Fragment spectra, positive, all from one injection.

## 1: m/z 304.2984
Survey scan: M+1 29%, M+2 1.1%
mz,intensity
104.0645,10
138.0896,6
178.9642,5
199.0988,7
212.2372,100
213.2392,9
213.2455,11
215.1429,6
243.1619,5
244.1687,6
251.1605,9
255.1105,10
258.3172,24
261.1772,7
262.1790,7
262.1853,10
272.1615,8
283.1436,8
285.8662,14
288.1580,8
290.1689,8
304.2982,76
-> [M]+ of C21H38N; a weak lead is Benzododecinium, CCCCCCCCCCCC[N+](C)(C)Cc1ccccc1 or something close to it. (p = 0.56). RT 906 s. Energy setting: 15.
Structure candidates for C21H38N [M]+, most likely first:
- 0.56 Benzododecinium, CCCCCCCCCCCC[N+](C)(C)Cc1ccccc1
- 0.44 other
Peak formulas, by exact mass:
- 304.2982 C21H38N+ (precursor)
- 212.2372 C14H30N+ loss of C7H8

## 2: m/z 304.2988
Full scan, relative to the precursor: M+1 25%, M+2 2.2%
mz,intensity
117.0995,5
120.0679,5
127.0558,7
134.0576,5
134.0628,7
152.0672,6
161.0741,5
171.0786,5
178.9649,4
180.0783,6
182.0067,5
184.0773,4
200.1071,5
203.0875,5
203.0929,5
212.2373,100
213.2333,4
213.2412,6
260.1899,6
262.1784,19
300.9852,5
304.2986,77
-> [M]+ of C21H38N; a weak lead is Benzododecinium, CCCCCCCCCCCC[N+](C)(C)Cc1ccccc1 or something close to it. (p = 0.56). RT 767 s. Energy setting: 15.
Structure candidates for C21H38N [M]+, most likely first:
- 0.56 Benzododecinium, CCCCCCCCCCCC[N+](C)(C)Cc1ccccc1
- 0.44 other
Peak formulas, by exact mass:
- 304.2986 C21H38N+ (precursor)
- 212.2373 C14H30N+ loss of C7H8

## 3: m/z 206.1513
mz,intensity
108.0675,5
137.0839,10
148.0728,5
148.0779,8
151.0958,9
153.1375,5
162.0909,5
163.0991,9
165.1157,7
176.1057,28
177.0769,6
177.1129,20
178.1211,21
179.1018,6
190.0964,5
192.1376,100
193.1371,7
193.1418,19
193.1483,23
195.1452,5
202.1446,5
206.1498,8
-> Likely multiply charged ion. Another ion of the same compound would help confirm this. (p = 0.90). RT 749 s. Energy setting: 15.

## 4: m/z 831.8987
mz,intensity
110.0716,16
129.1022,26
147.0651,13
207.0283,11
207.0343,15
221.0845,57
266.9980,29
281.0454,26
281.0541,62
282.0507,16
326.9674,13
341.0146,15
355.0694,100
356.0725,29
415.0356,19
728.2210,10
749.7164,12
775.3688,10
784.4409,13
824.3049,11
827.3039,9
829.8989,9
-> By mass alone: 129.1022 C6H13N2O+. The spectrum may be mixed. RT 885 s. Energy setting: 15.

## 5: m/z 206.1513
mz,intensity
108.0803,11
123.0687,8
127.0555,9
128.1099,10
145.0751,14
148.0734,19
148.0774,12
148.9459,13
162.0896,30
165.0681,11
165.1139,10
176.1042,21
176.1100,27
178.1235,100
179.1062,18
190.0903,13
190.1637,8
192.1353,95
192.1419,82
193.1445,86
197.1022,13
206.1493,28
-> No confident match or formula. The spectrum may be mixed. RT 785 s. Energy setting: 15.

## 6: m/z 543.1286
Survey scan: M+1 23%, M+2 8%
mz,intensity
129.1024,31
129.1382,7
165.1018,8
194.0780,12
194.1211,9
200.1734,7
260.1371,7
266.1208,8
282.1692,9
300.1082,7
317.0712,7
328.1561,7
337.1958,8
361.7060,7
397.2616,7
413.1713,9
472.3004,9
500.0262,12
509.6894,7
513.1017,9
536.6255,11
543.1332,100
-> By mass alone: 129.1382 C7H17N2+, 129.1024 C6H13N2O+. RT 727 s. Energy setting: 15.

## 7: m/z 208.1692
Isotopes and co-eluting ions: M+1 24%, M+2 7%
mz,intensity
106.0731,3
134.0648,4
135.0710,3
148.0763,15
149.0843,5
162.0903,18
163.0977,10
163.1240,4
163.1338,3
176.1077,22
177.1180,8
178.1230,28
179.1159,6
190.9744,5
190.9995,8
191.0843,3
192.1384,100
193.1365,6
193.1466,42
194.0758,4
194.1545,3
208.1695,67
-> C13H22NO+; most likely C13H21NO as [M+H]+. No structure assigned. A better scan would help confirm this. (p = 0.77). RT 937 s. Energy setting: 15.
Peak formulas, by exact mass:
- 208.1695 C13H22NO+ (precursor)
- 193.1466 C12H19NO+•
- 192.1384 C12H18NO+ loss of CH4
- 178.1230 C11H16NO+ loss of C2H6

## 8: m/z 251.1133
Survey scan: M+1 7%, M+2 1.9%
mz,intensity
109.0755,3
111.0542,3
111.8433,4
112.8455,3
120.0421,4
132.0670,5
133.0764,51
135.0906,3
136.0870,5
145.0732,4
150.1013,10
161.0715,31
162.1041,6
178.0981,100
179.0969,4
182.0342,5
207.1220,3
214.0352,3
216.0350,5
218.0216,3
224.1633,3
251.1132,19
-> Ranked ion formulas (unconfirmed): C11H15N4O3+ (score 0.59, explains 50%). If C11H15N4O3+: fragment formulas: 178.0981 C9H12N3O+, 161.0715 C9H9N2O+, 136.0870 C7H10N3+, 133.0764 C8H9N2+. RT 758 s. Energy setting: 15.

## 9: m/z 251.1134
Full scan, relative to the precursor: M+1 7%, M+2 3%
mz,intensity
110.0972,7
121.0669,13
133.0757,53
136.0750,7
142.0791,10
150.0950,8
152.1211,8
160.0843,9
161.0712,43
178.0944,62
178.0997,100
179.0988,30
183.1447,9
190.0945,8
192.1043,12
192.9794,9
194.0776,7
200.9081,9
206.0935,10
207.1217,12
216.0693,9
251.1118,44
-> By mass alone: 133.0757 C8H9N2+, 110.0972 C7H12N+. RT 741 s. Energy setting: 15.

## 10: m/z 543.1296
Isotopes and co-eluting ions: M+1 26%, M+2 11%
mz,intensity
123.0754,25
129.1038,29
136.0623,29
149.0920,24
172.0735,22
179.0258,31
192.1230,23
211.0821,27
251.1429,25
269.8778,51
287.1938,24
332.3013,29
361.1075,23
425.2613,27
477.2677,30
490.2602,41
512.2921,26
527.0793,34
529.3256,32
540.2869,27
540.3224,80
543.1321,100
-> By mass alone: 149.0920 C5H13N2O3+. RT 759 s. Energy setting: 15.

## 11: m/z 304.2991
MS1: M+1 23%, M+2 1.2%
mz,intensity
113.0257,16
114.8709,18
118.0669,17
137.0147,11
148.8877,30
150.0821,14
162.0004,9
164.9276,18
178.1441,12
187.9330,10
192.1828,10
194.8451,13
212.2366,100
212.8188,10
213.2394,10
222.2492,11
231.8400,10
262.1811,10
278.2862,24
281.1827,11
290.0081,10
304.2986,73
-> [M]+ of C21H38N; a weak lead is Benzododecinium, CCCCCCCCCCCC[N+](C)(C)Cc1ccccc1 or something close to it. RT 783 s. Energy setting: 15.

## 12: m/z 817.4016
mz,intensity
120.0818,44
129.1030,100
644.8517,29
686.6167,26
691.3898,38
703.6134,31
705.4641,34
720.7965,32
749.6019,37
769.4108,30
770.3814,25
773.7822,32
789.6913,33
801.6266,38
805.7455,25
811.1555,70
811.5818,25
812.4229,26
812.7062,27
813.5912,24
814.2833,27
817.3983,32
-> Unknown. The spectrum may be mixed. RT 896 s. Energy setting: 15.

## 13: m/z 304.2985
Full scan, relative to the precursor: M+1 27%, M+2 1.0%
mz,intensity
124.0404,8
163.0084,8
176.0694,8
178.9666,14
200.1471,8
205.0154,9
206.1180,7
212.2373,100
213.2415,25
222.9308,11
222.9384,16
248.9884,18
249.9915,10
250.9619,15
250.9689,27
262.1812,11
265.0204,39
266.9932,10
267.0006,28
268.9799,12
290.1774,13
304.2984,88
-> [M]+ of C21H38N; a weak lead is Benzododecinium, CCCCCCCCCCCC[N+](C)(C)Cc1ccccc1 or something close to it. Much of the strong signal is not assigned to this ion. RT 940 s. Energy setting: 15.

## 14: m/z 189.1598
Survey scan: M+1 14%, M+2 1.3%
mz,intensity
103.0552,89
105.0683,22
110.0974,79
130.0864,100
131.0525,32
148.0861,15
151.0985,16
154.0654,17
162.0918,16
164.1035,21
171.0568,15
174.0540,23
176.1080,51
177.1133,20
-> Neutral losses: C3H9N to 130.0864. By mass alone: 130.0864 C6H12NO2+. RT 738 s. Energy setting: 15.

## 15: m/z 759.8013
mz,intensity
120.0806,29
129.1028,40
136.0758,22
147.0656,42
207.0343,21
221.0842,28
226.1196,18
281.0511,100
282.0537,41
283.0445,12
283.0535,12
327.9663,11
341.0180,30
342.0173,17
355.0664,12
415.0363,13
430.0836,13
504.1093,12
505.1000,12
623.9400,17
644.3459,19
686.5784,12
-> By mass alone: 136.0758 C8H10NO+, 129.1028 C6H13N2O+, 120.0806 C8H10N+. The spectrum may be mixed. RT 895 s. Energy setting: 15.

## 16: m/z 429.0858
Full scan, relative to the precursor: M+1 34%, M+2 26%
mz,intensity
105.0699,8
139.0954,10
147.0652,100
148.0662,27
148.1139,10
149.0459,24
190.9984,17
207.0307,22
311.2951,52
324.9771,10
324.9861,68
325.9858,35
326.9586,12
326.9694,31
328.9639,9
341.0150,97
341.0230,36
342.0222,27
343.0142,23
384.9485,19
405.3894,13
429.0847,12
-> By mass alone: 149.0459 C6H5N4O+, 105.0699 C8H9+. RT 929 s. Energy setting: 15.

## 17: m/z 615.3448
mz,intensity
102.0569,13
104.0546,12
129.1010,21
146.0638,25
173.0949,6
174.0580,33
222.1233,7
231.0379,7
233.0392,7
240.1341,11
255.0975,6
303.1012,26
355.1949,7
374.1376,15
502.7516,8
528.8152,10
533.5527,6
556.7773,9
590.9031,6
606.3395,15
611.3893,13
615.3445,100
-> Likely multiply charged ion. Another ion of the same compound would help confirm this. (p = 0.90) The spectrum may be mixed. RT 875 s. Energy setting: 15.

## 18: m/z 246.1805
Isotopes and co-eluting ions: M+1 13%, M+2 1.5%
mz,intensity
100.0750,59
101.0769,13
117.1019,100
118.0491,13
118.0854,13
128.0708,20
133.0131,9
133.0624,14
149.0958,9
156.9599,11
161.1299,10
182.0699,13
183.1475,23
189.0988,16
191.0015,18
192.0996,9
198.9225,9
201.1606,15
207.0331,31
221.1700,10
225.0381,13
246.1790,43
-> Neutral losses: CH3NO to 201.1606. By mass alone: 128.0708 C6H10NO2+, 118.0491 C4H8NO3+, 117.1019 C5H13N2O+. RT 913 s. Energy setting: 15.

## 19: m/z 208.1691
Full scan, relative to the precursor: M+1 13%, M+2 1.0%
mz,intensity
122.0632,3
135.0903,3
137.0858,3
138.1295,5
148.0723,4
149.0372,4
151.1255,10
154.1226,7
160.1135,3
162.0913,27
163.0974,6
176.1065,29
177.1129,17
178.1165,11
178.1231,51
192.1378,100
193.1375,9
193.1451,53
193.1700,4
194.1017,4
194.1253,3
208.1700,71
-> Best ion formula, uncertain: C13H22NO+. A better scan would help confirm this. (p = 0.89). RT 922 s. Energy setting: 15.
Peak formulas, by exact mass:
- 208.1700 C13H22NO+ (precursor)
- 193.1451 C12H19NO+•
- 192.1378 C12H18NO+ loss of CH4
- 178.1231 C11H16NO+ loss of C2H6
- 154.1226 C9H16NO+ loss of C4H6

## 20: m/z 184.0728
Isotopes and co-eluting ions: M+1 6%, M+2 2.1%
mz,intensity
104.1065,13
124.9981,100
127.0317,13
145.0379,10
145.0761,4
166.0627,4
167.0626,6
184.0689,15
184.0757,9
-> Best ion formula, uncertain: C5H15NO4P+. A better scan would help confirm this. Much of the strong signal is not assigned to this ion. RT 779 s. Energy setting: 15.

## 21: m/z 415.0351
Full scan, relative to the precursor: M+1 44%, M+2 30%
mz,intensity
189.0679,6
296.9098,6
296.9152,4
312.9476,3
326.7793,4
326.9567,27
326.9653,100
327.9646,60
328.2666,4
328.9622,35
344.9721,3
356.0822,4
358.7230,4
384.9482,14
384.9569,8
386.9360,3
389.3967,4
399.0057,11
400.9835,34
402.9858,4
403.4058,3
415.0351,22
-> Likely inorganic or metal-containing ion. A better scan would help confirm this. (p = 0.78). RT 950 s. Energy setting: 15.

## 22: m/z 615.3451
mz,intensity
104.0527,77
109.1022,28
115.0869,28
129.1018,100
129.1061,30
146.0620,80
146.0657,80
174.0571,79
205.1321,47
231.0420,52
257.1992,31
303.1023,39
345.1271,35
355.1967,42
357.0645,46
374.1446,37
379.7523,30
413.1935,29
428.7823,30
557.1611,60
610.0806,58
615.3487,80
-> By mass alone: 115.0869 C5H11N2O+. The spectrum may be mixed. RT 908 s. Energy setting: 15.

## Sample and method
MS platform: Waters SYNAPT G2-S
